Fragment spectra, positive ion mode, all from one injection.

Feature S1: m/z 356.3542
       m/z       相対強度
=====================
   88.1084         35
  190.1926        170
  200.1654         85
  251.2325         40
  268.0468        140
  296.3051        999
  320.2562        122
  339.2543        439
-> Tentative composition C22H46NO2+. Eluted at 966 s.

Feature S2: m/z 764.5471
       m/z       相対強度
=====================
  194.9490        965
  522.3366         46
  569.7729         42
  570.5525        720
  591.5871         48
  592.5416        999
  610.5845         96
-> Tentative composition C40H79NO10P+. A better scan would help confirm this. Eluted at 969 s.

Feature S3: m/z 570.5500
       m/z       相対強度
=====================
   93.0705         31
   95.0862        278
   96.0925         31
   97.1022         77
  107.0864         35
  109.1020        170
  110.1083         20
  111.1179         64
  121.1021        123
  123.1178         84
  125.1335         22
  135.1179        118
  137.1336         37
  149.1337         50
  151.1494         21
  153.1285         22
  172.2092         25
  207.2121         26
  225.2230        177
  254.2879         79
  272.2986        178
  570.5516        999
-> By mass alone: 153.1285 C10H17O+, 151.1494 C11H19+, 149.1337 C11H17+, 137.1336 C10H17+, 135.1179 C10H15+, 125.1335 C9H17+, 123.1178 C9H15+, 121.1021 C9H13+, 111.1179 C8H15+, 109.1020 C8H13+, 107.0864 C8H11+, 97.1022 C7H13+, 95.0862 C7H11+, 93.0705 C7H9+. Eluted at 972 s.

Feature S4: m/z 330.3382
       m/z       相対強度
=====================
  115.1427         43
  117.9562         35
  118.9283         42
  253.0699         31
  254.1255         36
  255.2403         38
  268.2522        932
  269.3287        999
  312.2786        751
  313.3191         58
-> Tentative composition C20H44NO2+. Some main peaks are unassigned, so the spectrum may be mixed. Eluted at 972 s.

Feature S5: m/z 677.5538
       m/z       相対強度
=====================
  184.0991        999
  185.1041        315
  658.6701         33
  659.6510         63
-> Tentative composition C45H73O4+. A better scan would help confirm this. Some main peaks are unassigned, so the spectrum may be mixed. Eluted at 973 s.

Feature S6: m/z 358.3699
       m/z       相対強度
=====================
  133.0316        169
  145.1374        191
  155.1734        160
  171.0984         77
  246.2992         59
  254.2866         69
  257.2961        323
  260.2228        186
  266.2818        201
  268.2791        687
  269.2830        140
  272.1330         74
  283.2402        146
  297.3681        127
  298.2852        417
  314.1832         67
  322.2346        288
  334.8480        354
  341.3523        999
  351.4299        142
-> Tentative composition C22H48NO2+. Eluted at 979 s.

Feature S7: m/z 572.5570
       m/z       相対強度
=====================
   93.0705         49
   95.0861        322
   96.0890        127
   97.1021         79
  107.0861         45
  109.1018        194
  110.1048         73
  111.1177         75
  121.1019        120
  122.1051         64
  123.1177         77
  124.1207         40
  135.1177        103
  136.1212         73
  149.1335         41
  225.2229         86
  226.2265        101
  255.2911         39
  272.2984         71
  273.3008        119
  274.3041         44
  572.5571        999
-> By mass alone: 149.1335 C11H17+, 135.1177 C10H15+, 123.1177 C9H15+, 121.1019 C9H13+, 111.1177 C8H15+, 109.1018 C8H13+, 107.0861 C8H11+, 97.1021 C7H13+, 95.0861 C7H11+, 93.0705 C7H9+. Eluted at 979 s.

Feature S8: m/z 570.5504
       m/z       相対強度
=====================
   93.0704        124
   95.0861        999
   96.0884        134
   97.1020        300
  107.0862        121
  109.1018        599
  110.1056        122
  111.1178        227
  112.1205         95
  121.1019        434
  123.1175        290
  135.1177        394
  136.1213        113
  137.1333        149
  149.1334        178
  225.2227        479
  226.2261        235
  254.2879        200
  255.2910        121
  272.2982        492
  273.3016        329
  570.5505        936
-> By mass alone: 149.1334 C11H17+, 137.1333 C10H17+, 135.1177 C10H15+, 123.1175 C9H15+, 121.1019 C9H13+, 111.1178 C8H15+, 109.1018 C8H13+, 107.0862 C8H11+, 97.1020 C7H13+, 95.0861 C7H11+, 93.0704 C7H9+. Eluted at 980 s.

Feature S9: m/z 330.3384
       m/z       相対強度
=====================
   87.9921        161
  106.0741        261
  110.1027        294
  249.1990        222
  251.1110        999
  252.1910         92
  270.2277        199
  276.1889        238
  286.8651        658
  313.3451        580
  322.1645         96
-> The ion is C20H44NO2+. Some main peaks are unassigned, so the spectrum may be mixed. Eluted at 981 s.

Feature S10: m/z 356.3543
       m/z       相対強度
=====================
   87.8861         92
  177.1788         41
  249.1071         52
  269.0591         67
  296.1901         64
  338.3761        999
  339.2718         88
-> Tentative composition C22H46NO2+. Some main peaks are unassigned, so the spectrum may be mixed. Eluted at 984 s.

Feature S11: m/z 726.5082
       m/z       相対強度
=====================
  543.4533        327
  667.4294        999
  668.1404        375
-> Tentative composition C38H74NNaO8P+. Eluted at 986 s.

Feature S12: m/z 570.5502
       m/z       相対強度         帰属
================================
   93.0705         32    C7H9+
   95.0861        275   C7H11+
   96.0924         32
   97.1021         70   C7H13+
  107.0862         28   C8H11+
  109.1018        165   C8H13+
  111.1178         61   C8H15+
  121.1018        134   C9H13+
  123.1176         91   C9H15+
  125.1337         20   C9H17+
  135.1176        114  C10H15+
  137.1333         44  C10H17+
  149.1333         59  C11H17+
  151.1490         24  C11H19+
  153.1285         26 C10H17O+
  158.1926         26
  163.1487         28  C12H19+
  207.2110         32  C15H27+
  225.2226        184 C15H29O+
  254.2869         69
  272.2981        185
  570.5505        999 C35H72NO4+ (precursor)
-> Tentative composition C35H72NO4+. A better scan would help confirm this. Estimated probability 0.60. Eluted at 986 s.

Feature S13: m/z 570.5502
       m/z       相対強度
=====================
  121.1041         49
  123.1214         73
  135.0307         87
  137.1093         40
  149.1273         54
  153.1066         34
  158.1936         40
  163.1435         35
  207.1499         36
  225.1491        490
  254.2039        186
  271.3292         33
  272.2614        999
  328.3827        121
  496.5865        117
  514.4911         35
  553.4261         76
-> Tentative composition C35H72NO4+. A better scan would help confirm this. Some main peaks are unassigned, so the spectrum may be mixed. Eluted at 986 s.

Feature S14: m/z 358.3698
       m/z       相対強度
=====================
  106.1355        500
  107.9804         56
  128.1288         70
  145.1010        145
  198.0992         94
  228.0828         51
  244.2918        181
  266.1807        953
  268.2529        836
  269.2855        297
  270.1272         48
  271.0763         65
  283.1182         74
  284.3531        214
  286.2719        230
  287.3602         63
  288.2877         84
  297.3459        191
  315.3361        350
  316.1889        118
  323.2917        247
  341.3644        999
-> Tentative composition C22H48NO2+. A better scan would help confirm this. Eluted at 989 s.

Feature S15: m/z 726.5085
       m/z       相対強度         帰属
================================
  146.9827        999 C2H5NaO4P+
  439.2246         38
  521.4596        448 C33H61O4+
  543.4412        644 C33H60NaO4+ loss of C5H14NO4P
  667.4338        248 C35H65NaO8P+ loss of C3H9N
  726.5087        103 C38H74NNaO8P+ (precursor)
-> C38H74NNaO8P+; most likely C38H74NO8P as [M+Na]+. No structure assigned. Likely class: Glycerophospholipids. Estimated probability 0.87. Eluted at 995 s.

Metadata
Organism or sample type: Homo sapiens
MS platform: LTQ Orbitrap Velos
Study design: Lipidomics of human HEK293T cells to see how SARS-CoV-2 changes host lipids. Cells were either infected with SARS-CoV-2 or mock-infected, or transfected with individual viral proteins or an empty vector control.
Time: 48 h
Strain: HEK293T
Material: cells
Treatment: viral protein M plasmid
Dataset: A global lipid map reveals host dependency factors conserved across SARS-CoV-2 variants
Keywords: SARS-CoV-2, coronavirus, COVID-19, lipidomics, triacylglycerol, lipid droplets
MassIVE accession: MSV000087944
